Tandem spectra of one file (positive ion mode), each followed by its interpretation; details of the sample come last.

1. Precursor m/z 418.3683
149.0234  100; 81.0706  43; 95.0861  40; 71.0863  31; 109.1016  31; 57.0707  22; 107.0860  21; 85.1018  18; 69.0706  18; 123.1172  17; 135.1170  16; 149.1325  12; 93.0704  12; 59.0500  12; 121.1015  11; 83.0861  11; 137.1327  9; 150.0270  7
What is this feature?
Low-mass fragments fit 137.1327 C10H17+, 135.1170 C10H15+, 123.1172 C9H15+, 121.1015 C9H13+, 109.1016 C8H13+, 107.0860 C8H11+, 95.0861 C7H11+, 93.0704 C7H9+, 85.1018 C6H13+, 83.0861 C6H11+, 81.0706 C6H9+, 71.0863 C5H11+, 69.0706 C5H9+, 59.0500 C3H7O+, 57.0707 C4H9+. Retention time: 48.5 min.

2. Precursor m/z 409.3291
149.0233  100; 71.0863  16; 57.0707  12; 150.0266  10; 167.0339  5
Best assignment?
Low-mass fragments fit 71.0863 C5H11+, 57.0707 C4H9+. Retention time: 48.5 min.

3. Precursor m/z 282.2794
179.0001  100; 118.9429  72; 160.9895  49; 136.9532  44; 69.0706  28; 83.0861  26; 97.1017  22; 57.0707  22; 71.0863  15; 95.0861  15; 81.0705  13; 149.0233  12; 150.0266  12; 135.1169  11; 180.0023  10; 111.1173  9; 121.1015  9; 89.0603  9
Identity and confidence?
Low-mass fragments fit 111.1173 C8H15+, 97.1017 C7H13+, 95.0861 C7H11+, 83.0861 C6H11+, 81.0705 C6H9+, 71.0863 C5H11+, 69.0706 C5H9+, 57.0707 C4H9+. Retention time: 48.5 min.

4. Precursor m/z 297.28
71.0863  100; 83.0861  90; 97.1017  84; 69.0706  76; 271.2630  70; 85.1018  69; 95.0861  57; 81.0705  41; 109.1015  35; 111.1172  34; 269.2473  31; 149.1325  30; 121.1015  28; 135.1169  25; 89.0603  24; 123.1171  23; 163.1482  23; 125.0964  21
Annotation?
Low-mass fragments fit 125.0964 C8H13O+, 123.1171 C9H15+, 111.1172 C8H15+, 109.1015 C8H13+, 97.1017 C7H13+, 95.0861 C7H11+, 89.0603 C4H9O2+, 85.1018 C6H13+, 83.0861 C6H11+, 81.0705 C6H9+, 71.0863 C5H11+, 69.0706 C5H9+. Retention time: 48.5 min.

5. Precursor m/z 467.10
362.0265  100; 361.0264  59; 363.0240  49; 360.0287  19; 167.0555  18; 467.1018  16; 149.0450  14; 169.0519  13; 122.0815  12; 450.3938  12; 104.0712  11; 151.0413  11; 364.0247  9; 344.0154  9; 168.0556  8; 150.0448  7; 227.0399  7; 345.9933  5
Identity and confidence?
Low-mass fragments fit 169.0519 C9H5N4+, 122.0815 C4H12NO3+, 104.0712 C4H10NO2+. Retention time: 48.5 min.

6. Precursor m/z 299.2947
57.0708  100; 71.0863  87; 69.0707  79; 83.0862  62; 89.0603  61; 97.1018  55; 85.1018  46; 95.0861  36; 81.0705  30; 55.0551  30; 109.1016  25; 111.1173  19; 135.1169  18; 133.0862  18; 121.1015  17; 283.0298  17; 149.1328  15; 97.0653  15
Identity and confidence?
Low-mass fragments fit 111.1173 C8H15+, 97.1018 C7H13+, 97.0653 C6H9O+, 95.0861 C7H11+, 89.0603 C4H9O2+, 85.1018 C6H13+, 83.0862 C6H11+, 81.0705 C6H9+, 71.0863 C5H11+, 69.0707 C5H9+, 57.0708 C4H9+, 55.0551 C4H7+. Retention time: 48.5 min.

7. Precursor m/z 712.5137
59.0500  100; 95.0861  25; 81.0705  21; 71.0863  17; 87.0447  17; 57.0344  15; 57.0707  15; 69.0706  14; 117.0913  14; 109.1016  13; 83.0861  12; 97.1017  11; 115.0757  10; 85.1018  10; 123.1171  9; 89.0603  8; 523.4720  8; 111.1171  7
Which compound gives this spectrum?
Low-mass fragments fit 123.1171 C9H15+, 117.0913 C6H13O2+, 115.0757 C6H11O2+, 111.1171 C8H15+, 109.1016 C8H13+, 97.1017 C7H13+, 95.0861 C7H11+, 89.0603 C4H9O2+, 87.0447 C4H7O2+, 85.1018 C6H13+, 83.0861 C6H11+, 81.0705 C6H9+, 71.0863 C5H11+, 69.0706 C5H9+, 59.0500 C3H7O+, 57.0707 C4H9+, 57.0344 C3H5O+. Retention time: 48.5 min.

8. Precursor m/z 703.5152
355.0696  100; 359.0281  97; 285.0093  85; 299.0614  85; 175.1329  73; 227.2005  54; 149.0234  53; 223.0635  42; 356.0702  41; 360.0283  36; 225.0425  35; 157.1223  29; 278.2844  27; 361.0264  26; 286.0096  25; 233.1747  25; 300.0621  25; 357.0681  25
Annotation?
Likely siloxane background ion. Retention time: 48.5 min.

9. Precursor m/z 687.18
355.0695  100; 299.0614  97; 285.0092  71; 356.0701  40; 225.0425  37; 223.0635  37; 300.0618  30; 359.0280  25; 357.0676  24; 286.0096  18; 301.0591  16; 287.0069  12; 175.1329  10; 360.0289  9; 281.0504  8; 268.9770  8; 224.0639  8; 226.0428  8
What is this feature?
Likely siloxane background ion. Retention time: 48.5 min.

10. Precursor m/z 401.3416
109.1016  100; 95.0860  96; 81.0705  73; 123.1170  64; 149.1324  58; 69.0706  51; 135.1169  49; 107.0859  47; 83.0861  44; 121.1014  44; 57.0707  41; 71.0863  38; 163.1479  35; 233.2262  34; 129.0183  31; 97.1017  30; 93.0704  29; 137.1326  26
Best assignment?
Low-mass fragments fit 137.1326 C10H17+, 123.1170 C9H15+, 121.1014 C9H13+, 109.1016 C8H13+, 107.0859 C8H11+, 97.1017 C7H13+, 95.0860 C7H11+, 93.0704 C7H9+, 83.0861 C6H11+, 81.0705 C6H9+, 71.0863 C5H11+, 69.0706 C5H9+, 57.0707 C4H9+. Retention time: 48.5 min.

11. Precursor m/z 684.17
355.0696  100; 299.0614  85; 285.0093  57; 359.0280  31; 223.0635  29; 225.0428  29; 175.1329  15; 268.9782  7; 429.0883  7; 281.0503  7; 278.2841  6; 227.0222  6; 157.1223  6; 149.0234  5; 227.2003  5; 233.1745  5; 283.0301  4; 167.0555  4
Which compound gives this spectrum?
Likely siloxane background ion. Retention time: 48.6 min.

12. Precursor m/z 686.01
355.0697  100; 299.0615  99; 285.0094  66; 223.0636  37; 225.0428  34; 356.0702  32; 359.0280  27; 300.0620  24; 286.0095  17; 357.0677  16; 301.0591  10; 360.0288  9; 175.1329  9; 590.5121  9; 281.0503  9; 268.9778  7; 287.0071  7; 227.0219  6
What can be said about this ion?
Likely siloxane background ion. Retention time: 48.6 min.

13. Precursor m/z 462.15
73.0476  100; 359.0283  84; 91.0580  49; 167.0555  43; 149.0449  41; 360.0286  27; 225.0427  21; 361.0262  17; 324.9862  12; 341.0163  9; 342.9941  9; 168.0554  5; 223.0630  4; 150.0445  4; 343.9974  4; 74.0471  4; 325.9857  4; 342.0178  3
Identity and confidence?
Likely siloxane background ion. Retention time: 48.6 min.

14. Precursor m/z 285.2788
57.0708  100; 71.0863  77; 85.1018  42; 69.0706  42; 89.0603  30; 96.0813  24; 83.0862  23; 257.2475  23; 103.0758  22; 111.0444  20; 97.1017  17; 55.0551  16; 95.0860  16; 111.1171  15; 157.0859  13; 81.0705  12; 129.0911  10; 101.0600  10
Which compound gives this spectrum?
Low-mass fragments fit 111.1171 C8H15+, 103.0758 C5H11O2+, 101.0600 C5H9O2+, 97.1017 C7H13+, 89.0603 C4H9O2+, 85.1018 C6H13+, 83.0862 C6H11+, 81.0705 C6H9+, 71.0863 C5H11+, 69.0706 C5H9+, 57.0708 C4H9+, 55.0551 C4H7+. Retention time: 48.6 min.

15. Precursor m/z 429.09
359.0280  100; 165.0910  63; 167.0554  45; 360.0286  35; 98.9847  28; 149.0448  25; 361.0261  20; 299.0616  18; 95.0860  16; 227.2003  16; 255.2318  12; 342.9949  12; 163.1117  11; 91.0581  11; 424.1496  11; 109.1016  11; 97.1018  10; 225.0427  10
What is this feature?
Likely metal adduct ion. A better scan would help confirm this. Retention time: 48.6 min.

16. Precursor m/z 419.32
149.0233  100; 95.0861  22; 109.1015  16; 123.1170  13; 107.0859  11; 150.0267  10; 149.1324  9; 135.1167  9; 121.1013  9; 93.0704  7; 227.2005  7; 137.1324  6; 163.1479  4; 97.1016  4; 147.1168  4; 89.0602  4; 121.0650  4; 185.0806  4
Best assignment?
Low-mass fragments fit 123.1170 C9H15+, 121.1013 C9H13+, 109.1015 C8H13+, 107.0859 C8H11+, 95.0861 C7H11+, 93.0704 C7H9+. Retention time: 48.6 min.

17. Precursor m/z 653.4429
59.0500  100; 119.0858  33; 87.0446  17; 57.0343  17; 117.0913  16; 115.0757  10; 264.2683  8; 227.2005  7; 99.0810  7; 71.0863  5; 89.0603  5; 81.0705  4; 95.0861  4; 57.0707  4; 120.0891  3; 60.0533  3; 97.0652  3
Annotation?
Low-mass fragments fit 119.0858 C9H11+, 117.0913 C6H13O2+, 115.0757 C6H11O2+, 99.0810 C6H11O+, 89.0603 C4H9O2+, 87.0446 C4H7O2+, 71.0863 C5H11+, 59.0500 C3H7O+, 57.0343 C3H5O+. Retention time: 48.6 min.

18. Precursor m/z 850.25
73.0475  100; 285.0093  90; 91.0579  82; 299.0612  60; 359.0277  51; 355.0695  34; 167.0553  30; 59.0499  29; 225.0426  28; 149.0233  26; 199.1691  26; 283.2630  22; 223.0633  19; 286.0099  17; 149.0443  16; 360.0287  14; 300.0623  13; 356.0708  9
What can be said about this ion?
Likely siloxane background ion. Retention time: 48.7 min.

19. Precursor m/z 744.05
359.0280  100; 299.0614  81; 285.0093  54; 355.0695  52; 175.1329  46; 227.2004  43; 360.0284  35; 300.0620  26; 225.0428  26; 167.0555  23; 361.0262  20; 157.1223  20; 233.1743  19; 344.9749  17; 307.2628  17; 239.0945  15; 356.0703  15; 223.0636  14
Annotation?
Likely siloxane background ion. Retention time: 48.7 min.

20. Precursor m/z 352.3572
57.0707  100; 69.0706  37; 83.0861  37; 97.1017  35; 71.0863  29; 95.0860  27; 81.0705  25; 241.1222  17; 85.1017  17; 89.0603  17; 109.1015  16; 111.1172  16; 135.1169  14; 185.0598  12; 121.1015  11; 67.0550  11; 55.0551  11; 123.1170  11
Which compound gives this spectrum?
Low-mass fragments fit 135.1169 C10H15+, 123.1170 C9H15+, 121.1015 C9H13+, 111.1172 C8H15+, 109.1015 C8H13+, 97.1017 C7H13+, 95.0860 C7H11+, 89.0603 C4H9O2+, 85.1017 C6H13+, 83.0861 C6H11+, 81.0705 C6H9+, 71.0863 C5H11+, 69.0706 C5H9+, 67.0550 C5H7+, 57.0707 C4H9+, 55.0551 C4H7+. Retention time: 48.7 min.

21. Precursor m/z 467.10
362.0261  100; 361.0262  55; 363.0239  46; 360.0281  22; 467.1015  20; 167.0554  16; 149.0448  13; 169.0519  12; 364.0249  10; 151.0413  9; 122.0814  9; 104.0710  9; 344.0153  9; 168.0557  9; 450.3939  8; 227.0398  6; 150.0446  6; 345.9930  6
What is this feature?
Low-mass fragments fit 169.0519 C9H5N4+, 122.0814 C4H12NO3+, 104.0710 C4H10NO2+. Retention time: 48.7 min.

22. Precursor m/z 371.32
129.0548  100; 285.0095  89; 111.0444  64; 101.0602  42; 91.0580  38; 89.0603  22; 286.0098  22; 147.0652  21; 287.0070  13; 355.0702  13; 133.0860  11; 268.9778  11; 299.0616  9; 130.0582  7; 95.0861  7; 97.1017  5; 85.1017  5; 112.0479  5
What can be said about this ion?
Likely siloxane background ion. A better scan would help confirm this. Retention time: 48.7 min.

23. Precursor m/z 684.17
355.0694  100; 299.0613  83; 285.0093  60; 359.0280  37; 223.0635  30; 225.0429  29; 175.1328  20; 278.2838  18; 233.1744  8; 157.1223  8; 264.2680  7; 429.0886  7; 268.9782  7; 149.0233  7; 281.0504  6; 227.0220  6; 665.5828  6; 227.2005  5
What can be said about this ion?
Likely siloxane background ion. Retention time: 48.7 min.

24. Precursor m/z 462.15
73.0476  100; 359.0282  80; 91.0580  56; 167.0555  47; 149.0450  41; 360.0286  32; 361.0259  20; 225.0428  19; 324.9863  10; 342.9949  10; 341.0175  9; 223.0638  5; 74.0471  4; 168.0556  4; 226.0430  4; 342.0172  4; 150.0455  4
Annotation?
Likely siloxane background ion. Retention time: 48.8 min.

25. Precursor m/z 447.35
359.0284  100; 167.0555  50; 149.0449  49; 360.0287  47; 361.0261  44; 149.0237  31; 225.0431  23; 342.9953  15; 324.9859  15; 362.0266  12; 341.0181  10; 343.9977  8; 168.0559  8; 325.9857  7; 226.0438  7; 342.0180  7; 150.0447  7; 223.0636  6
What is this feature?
Likely siloxane background ion. Retention time: 48.8 min.

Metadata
Organism: Theonella swinhoei
Mass spectrometer: Q Exactive
Preparation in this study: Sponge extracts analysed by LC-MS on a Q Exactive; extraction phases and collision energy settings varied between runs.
Data set: Theonella swinhoei (white chemotype)
